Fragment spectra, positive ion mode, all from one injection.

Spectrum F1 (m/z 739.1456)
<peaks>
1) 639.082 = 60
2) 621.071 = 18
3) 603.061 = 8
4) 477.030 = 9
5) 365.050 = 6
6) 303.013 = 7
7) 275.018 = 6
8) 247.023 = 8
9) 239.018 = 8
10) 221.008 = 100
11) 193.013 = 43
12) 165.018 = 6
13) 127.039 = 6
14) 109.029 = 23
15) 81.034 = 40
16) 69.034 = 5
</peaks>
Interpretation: Small ions: 127.039 C6H7O3+, 109.029 C6H5O2+, 81.034 C5H5O+. Tentative formulas, best first: C26H37NaO21P+ (score 0.21, explains 95%); C30H31N2O20+ (score 0.11, explains 95%). CE 27.5.

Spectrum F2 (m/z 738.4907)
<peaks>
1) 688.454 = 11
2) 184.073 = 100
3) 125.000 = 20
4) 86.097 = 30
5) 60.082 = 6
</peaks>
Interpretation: Tentative formulas, best first: C37H73NO11P+ (score 0.51, explains 86%). Assuming C37H73NO11P+: peaks explained: 688.454 C36H67NO9P+, 184.073 C5H15NO4P+, 125.000 C2H6O4P+, 86.097 C5H12N+, 60.082 C3H10N+. CE 27.5.

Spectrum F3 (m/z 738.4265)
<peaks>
1) 639.337 = 26 "C33H51O12+ loss of C2H13NO3"
2) 495.295 = 71
3) 477.285 = 55
4) 459.274 = 62
5) 285.170 = 41 "C15H25O5+"
6) 267.159 = 85 "C15H23O4+"
7) 211.133 = 63 "C12H19O3+"
8) 193.122 = 58 "C12H17O2+"
9) 119.086 = 28 "C9H11+"
10) 105.070 = 36 "C8H9+"
11) 95.050 = 36 "C6H7O+"
12) 91.055 = 47 "C7H7+"
13) 85.029 = 27 "C4H5O2+"
14) 83.086 = 31 "C6H11+"
15) 81.071 = 38 "C6H9+"
16) 81.034 = 100 "C5H5O+"
17) 79.055 = 31 "C6H7+"
18) 67.055 = 29 "C5H7+"
</peaks>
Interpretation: Ion C35H64NO15+, likely [M+NH4]+ of C35H60O15; structure open. Estimated probability 0.75. CE 27.5.

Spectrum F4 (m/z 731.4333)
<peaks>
1) 731.434 = 100 "precursor"
2) 519.293 = 7 "C27H44NaO8+"
3) 453.210 = 5 "C21H34NaO9+"
4) 109.102 = 2 "C8H13+"
5) 107.086 = 2 "C8H11+"
6) 101.024 = 2 "C4H5O3+"
7) 97.029 = 4 "C5H5O2+"
8) 95.086 = 3 "C7H11+"
9) 93.070 = 4 "C7H9+"
10) 91.055 = 2 "C7H7+"
11) 91.039 = 5 "C3H7O3+"
12) 85.029 = 6 "C4H5O2+"
13) 81.071 = 6 "C6H9+"
14) 79.055 = 3 "C6H7+"
15) 73.029 = 4 "C3H5O2+"
16) 69.034 = 3 "C4H5O+"
17) 67.055 = 5 "C5H7+"
18) 61.029 = 5 "C2H5O2+"
</peaks>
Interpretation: Ion C39H64NaO11+, likely [M+Na]+ of C39H64O11; structure open. Estimated probability 0.81. CE 27.5.

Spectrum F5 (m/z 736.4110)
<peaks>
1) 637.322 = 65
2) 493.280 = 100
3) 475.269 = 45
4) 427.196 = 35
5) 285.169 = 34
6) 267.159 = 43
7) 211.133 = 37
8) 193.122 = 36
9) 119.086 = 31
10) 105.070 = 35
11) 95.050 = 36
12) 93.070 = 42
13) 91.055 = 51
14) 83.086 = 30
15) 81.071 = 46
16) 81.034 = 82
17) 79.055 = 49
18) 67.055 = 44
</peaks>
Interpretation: Small ions: 119.086 C9H11+, 105.070 C8H9+, 95.050 C6H7O+, 93.070 C7H9+, 91.055 C7H7+, 83.086 C6H11+, 81.071 C6H9+, 81.034 C5H5O+. CE 27.5.

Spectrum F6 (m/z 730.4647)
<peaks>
1) 730.465 = 8 "precursor"
2) 184.073 = 100 "C5H15NO4P+"
3) 125.000 = 22 "C2H6O4P+"
4) 86.097 = 33 "C5H12N+"
5) 60.082 = 7 "C3H10N+"
</peaks>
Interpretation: Likely the lipid PC 30:4;O2 (C38H69NO10P, [M]+). Estimated probability 0.86. CE 27.5.

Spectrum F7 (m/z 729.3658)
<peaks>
1) 729.365 = 100 "precursor"
2) 501.230 = 11 "C22H38NaO11+"
3) 469.204 = 13 "C21H34NaO10+"
4) 283.151 = 5 "C13H24NaO5+"
5) 243.084 = 3 "C9H16NaO6+"
6) 193.122 = 3 "C12H17O2+"
7) 147.117 = 2 "C11H15+"
8) 105.070 = 3 "C8H9+"
9) 97.029 = 4 "C5H5O2+"
10) 95.050 = 3 "C6H7O+"
11) 91.055 = 4 "C7H7+"
12) 91.039 = 3 "C3H7O3+"
13) 85.029 = 6 "C4H5O2+"
14) 79.055 = 3 "C6H7+"
15) 73.029 = 3 "C3H5O2+"
16) 69.034 = 3 "C4H5O+"
17) 67.055 = 2 "C5H7+"
18) 61.029 = 4 "C2H5O2+"
</peaks>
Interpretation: Ion formula probably C34H58NaO15+. Estimated probability 0.77. CE 27.5.

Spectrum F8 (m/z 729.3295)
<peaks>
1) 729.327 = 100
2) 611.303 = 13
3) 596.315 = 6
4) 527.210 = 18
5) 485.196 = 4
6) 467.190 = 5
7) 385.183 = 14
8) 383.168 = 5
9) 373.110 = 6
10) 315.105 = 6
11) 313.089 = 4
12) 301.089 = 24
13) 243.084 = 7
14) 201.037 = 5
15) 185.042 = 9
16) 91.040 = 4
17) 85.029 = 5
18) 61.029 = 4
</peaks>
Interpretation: Small ions: 91.040 C3H7O3+, 85.029 C4H5O2+. CE 27.5.

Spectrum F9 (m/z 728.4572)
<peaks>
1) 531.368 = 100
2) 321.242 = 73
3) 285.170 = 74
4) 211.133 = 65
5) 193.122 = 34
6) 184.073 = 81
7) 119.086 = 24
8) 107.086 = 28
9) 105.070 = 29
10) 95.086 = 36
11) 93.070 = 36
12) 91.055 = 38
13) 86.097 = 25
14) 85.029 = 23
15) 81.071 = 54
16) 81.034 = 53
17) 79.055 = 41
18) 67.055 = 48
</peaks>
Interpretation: Small ions: 119.086 C9H11+, 107.086 C8H11+, 105.070 C8H9+, 95.086 C7H11+, 93.070 C7H9+, 91.055 C7H7+, 86.097 C5H12N+, 85.029 C4H5O2+, 81.071 C6H9+, 81.034 C5H5O+, 79.055 C6H7+. CE 27.5.

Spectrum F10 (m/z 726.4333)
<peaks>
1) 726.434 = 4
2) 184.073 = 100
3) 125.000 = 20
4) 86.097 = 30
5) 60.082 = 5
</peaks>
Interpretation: Tentative formulas, best first: C38H65NO10P+ (score 0.68, explains 85%); C43H61NNaO7+ (score 0.15, explains 85%). Top candidate: [M+H]+ of C38H64NO10P. Assuming C38H65NO10P+: peaks explained: 184.073 C5H15NO4P+, 125.000 C2H6O4P+, 86.097 C5H12N+, 60.082 C3H10N+. CE 27.5.

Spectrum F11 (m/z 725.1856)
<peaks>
1) 555.128 = 40 "C31H23O10+"
2) 435.109 = 36 "C24H19O8+"
3) 421.091 = 18 "C23H17O8+"
4) 417.097 = 14 "C24H17O7+"
5) 393.097 = 23 "C22H17O7+"
6) 273.075 = 64 "C15H13O5+"
7) 271.060 = 87 "C15H11O5+"
8) 247.060 = 23 "C13H11O5+"
9) 231.065 = 26 "C13H11O4+"
10) 179.034 = 100 "C9H7O4+"
11) 163.039 = 54 "C9H7O3+"
12) 147.044 = 48 "C9H7O2+"
13) 139.039 = 35 "C7H7O3+"
14) 135.044 = 48 "C8H7O2+"
15) 127.039 = 25 "C6H7O3+"
16) 123.044 = 81 "C7H7O2+"
17) 121.029 = 23 "C7H5O2+"
18) 111.044 = 19 "C6H7O2+"
</peaks>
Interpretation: Ion C39H33O14+, likely [M+H]+ of C39H32O14; structure open. Class: Flavonoids. Estimated probability 0.74. CE 27.5.

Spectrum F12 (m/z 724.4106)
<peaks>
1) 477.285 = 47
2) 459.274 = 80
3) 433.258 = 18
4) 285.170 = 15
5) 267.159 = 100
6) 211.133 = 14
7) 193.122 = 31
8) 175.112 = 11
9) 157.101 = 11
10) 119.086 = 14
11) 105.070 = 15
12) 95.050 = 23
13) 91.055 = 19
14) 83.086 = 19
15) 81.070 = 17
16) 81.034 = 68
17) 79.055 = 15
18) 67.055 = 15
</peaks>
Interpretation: Small ions: 157.101 C12H13+, 119.086 C9H11+, 105.070 C8H9+, 95.050 C6H7O+, 91.055 C7H7+, 83.086 C6H11+, 81.070 C6H9+, 81.034 C5H5O+, 79.055 C6H7+. CE 27.5.

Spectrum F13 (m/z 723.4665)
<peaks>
1) 561.415 = 30 "C34H57O6+"
2) 505.387 = 22 "C31H53O5+"
3) 503.372 = 31 "C31H51O5+"
4) 133.101 = 23 "C10H13+"
5) 121.101 = 21 "C9H13+"
6) 109.102 = 21 "C8H13+"
7) 107.086 = 29 "C8H11+"
8) 105.070 = 28 "C8H9+"
9) 95.086 = 43 "C7H11+"
10) 93.070 = 46 "C7H9+"
11) 91.055 = 35 "C7H7+"
12) 81.070 = 100 "C6H9+"
13) 81.034 = 21 "C5H5O+"
14) 79.055 = 41 "C6H7+"
15) 71.050 = 23 "C4H7O+"
16) 69.071 = 22 "C5H9+"
17) 67.055 = 85 "C5H7+"
18) 55.055 = 22 "C4H7+"
</peaks>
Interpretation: Ion formula probably C40H67O11+. Estimated probability 0.56. CE 27.5.

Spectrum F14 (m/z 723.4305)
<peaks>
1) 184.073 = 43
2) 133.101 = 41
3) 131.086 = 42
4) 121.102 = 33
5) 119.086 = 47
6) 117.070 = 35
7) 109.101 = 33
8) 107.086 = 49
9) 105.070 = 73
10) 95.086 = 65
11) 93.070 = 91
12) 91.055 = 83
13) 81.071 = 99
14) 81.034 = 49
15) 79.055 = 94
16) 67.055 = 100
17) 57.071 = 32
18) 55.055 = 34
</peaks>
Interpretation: Small ions: 133.101 C10H13+, 131.086 C10H11+, 121.102 C9H13+, 119.086 C9H11+, 117.070 C9H9+, 109.101 C8H13+, 107.086 C8H11+, 105.070 C8H9+, 95.086 C7H11+, 93.070 C7H9+, 91.055 C7H7+, 81.034 C5H5O+, 79.055 C6H7+. CE 27.5.

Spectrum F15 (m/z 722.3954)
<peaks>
1) 493.280 = 15
2) 475.269 = 100
3) 457.259 = 23
4) 429.300 = 17
5) 383.222 = 14 "C24H31O4+"
6) 283.154 = 18 "C15H23O5+"
7) 267.159 = 21 "C15H23O4+"
8) 107.086 = 13 "C8H11+"
9) 105.070 = 13 "C8H9+"
10) 95.050 = 16 "C6H7O+"
11) 93.070 = 16 "C7H9+"
12) 91.055 = 14 "C7H7+"
13) 83.086 = 13 "C6H11+"
14) 81.071 = 20 "C6H9+"
15) 81.034 = 40 "C5H5O+"
16) 79.055 = 18 "C6H7+"
17) 67.055 = 17 "C5H7+"
18) 55.055 = 13 "C4H7+"
</peaks>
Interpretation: Ion formula probably C34H60NO15+. Estimated probability 0.63. CE 27.5.

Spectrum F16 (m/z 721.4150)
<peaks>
1) 559.363 = 39 "C33H51O7+"
2) 541.352 = 30 "C33H49O6+"
3) 275.200 = 33 "C18H27O2+"
4) 173.045 = 31 "C7H9O5+"
5) 133.101 = 28 "C10H13+"
6) 131.086 = 29 "C10H11+"
7) 119.086 = 36 "C9H11+"
8) 105.070 = 50 "C8H9+"
9) 95.086 = 33 "C7H11+"
10) 95.050 = 31 "C6H7O+"
11) 93.070 = 47 "C7H9+"
12) 91.055 = 53 "C7H7+"
13) 83.050 = 27 "C5H7O+"
14) 81.071 = 75 "C6H9+"
15) 81.034 = 100 "C5H5O+"
16) 79.055 = 55 "C6H7+"
17) 67.055 = 60 "C5H7+"
18) 55.055 = 29 "C4H7+"
</peaks>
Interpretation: Ion C39H61O12+, likely [M+H]+ of C39H60O12; structure open. Estimated probability 0.75. CE 27.5.

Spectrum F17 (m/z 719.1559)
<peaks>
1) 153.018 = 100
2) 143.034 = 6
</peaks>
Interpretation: Tentative formulas, best first: C31H31N2O18+ (score 0.24, explains 96%). CE 27.5.

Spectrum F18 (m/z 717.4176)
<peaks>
1) 717.417 = 100 "precursor"
2) 519.293 = 9 "C27H44NaO8+"
3) 439.192 = 3
4) 221.115 = 2 "C11H18NaO3+"
5) 135.117 = 3 "C10H15+"
6) 107.086 = 3 "C8H11+"
7) 97.029 = 4 "C5H5O2+"
8) 95.086 = 2 "C7H11+"
9) 93.070 = 5 "C7H9+"
10) 91.055 = 2 "C7H7+"
11) 91.040 = 3 "C3H7O3+"
12) 85.029 = 5 "C4H5O2+"
13) 81.071 = 5 "C6H9+"
14) 79.055 = 5 "C6H7+"
15) 73.029 = 4 "C3H5O2+"
16) 69.034 = 4 "C4H5O+"
17) 67.055 = 5 "C5H7+"
18) 61.029 = 4 "C2H5O2+"
</peaks>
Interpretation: Ion C38H62NaO11+, likely [M+Na]+ of C38H62O11; structure open. Estimated probability 0.75. CE 27.5.

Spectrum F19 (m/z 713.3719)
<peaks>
1) 713.372 = 100 "precursor"
2) 485.235 = 7 "C22H38NaO10+"
3) 469.204 = 7 "C21H34NaO10+"
4) 139.039 = 4 "C7H7O3+"
5) 133.101 = 4 "C10H13+"
6) 123.044 = 6 "C7H7O2+"
7) 105.070 = 3 "C8H9+"
8) 97.029 = 4 "C5H5O2+"
9) 93.070 = 3 "C7H9+"
10) 91.055 = 5 "C7H7+"
11) 85.029 = 6 "C4H5O2+"
12) 81.071 = 6 "C6H9+"
13) 81.034 = 4 "C5H5O+"
14) 79.055 = 4 "C6H7+"
15) 73.029 = 3 "C3H5O2+"
16) 69.034 = 3 "C4H5O+"
17) 67.055 = 4 "C5H7+"
18) 61.029 = 4 "C2H5O2+"
</peaks>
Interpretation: Ion C34H58NaO14+, likely [M+Na]+ of C34H58O14; structure open. Estimated probability 0.74. CE 27.5.

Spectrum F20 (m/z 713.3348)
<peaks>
1) 713.334 = 100 "precursor"
2) 611.303 = 6 "C29H48NaO12+"
3) 541.225 = 9 "C24H38NaO12+"
4) 528.217 = 4 "C23H37NaO12+•"
5) 499.213 = 4
6) 469.204 = 15 "C21H34NaO10+"
7) 443.189 = 6 "C19H32NaO10+"
8) 385.183 = 9 "C17H30NaO8+"
9) 383.167 = 4 "C17H28NaO8+"
10) 373.110 = 5 "C14H22NaO10+"
11) 349.162 = 4 "C17H26NaO6+"
12) 315.105 = 4 "C12H20NaO8+"
13) 301.090 = 16 "C11H18NaO8+"
14) 251.126 = 4 "C12H20NaO4+"
15) 243.084 = 5 "C9H16NaO6+"
16) 185.042 = 6 "C6H10NaO5+"
17) 97.029 = 4 "C5H5O2+"
18) 85.029 = 5 "C4H5O2+"
</peaks>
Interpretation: Ion formula probably C33H54NaO15+. Estimated probability 0.63. CE 27.5.

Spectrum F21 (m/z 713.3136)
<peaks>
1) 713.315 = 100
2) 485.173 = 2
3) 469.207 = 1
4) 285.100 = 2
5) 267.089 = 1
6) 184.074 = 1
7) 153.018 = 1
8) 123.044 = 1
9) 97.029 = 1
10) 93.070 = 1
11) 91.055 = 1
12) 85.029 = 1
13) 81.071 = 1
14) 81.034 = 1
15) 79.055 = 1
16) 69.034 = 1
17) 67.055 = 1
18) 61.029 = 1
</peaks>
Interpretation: Small ions: 123.044 C7H7O2+, 97.029 C5H5O2+, 93.070 C7H9+, 85.029 C4H5O2+, 79.055 C6H7+. CE 27.5.

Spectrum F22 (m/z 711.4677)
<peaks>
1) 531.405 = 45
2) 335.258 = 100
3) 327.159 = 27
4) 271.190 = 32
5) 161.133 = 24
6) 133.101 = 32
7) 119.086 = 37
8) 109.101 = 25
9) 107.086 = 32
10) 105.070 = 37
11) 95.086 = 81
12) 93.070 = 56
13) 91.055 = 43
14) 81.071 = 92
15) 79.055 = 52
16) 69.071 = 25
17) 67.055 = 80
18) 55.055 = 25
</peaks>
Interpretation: Mass differences fit C6H12O6 to 531.405. Small ions: 161.133 C12H17+, 133.101 C10H13+, 119.086 C9H11+, 109.101 C8H13+, 107.086 C8H11+, 105.070 C8H9+, 95.086 C7H11+, 93.070 C7H9+, 91.055 C7H7+. CE 27.5.

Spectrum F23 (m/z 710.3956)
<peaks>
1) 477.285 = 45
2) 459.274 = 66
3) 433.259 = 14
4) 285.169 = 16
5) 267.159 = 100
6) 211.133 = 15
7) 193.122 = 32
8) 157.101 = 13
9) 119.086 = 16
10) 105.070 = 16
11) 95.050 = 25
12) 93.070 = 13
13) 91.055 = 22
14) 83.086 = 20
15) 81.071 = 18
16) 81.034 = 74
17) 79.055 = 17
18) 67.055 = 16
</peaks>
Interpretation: Small ions: 157.101 C12H13+, 119.086 C9H11+, 105.070 C8H9+, 95.050 C6H7O+, 93.070 C7H9+, 91.055 C7H7+, 83.086 C6H11+, 81.071 C6H9+, 81.034 C5H5O+, 79.055 C6H7+. CE 27.5.

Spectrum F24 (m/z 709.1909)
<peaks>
1) 393.097 = 20 "C22H17O7+"
2) 287.055 = 27 "C15H11O6+"
3) 285.076 = 21 "C16H13O5+"
4) 275.055 = 14 "C14H11O6+"
5) 273.076 = 38 "C15H13O5+"
6) 255.065 = 16 "C15H11O4+"
7) 231.065 = 56 "C13H11O4+"
8) 203.034 = 14 "C11H7O4+"
9) 191.034 = 15 "C10H7O4+"
10) 179.034 = 12 "C9H7O4+"
11) 167.034 = 13 "C8H7O4+"
12) 151.039 = 20 "C8H7O3+"
13) 147.044 = 100 "C9H7O2+"
14) 139.039 = 34 "C7H7O3+"
15) 123.044 = 94 "C7H7O2+"
16) 119.049 = 68 "C8H7O+"
17) 107.049 = 96 "C7H7O+"
18) 91.055 = 12 "C7H7+"
</peaks>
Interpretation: Ion C39H33O13+, likely [M+H]+ of C39H32O13; structure open. Class: Flavonoids. Estimated probability 0.89. CE 27.5.
Structure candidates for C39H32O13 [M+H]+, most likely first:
- O=C(C=Cc1ccc(O)cc1)OC1Cc2c(O)cc(O)c(C3c4c(O)cc(O)cc4OC(c4ccc(O)cc4)C3O)c2OC1c1ccc(O)c(O)c1 (in silico), p=0.17
- something else, p=0.83

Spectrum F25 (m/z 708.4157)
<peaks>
1) 461.290 = 100
2) 269.175 = 52 "C15H25O4+"
3) 267.159 = 45 "C15H23O4+"
4) 193.122 = 11 "C12H17O2+"
5) 149.133 = 13 "C11H17+"
6) 121.101 = 10 "C9H13+"
7) 107.086 = 14 "C8H11+"
8) 95.086 = 10 "C7H11+"
9) 95.050 = 16 "C6H7O+"
10) 93.070 = 27 "C7H9+"
11) 91.055 = 15 "C7H7+"
12) 83.086 = 13 "C6H11+"
13) 81.071 = 36 "C6H9+"
14) 81.034 = 41 "C5H5O+"
15) 79.055 = 18 "C6H7+"
16) 69.071 = 10 "C5H9+"
17) 67.055 = 27 "C5H7+"
18) 57.034 = 10 "C3H5O+"
</peaks>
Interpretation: Ion formula probably C34H62NO14+. Estimated probability 0.77. CE 27.5.

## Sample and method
Study organism: Vernicia fordii
Mass spectrometer: Q Exactive
Data set: Reference metabolome of Vernicia fordii, several tissues, redundant spectra removed
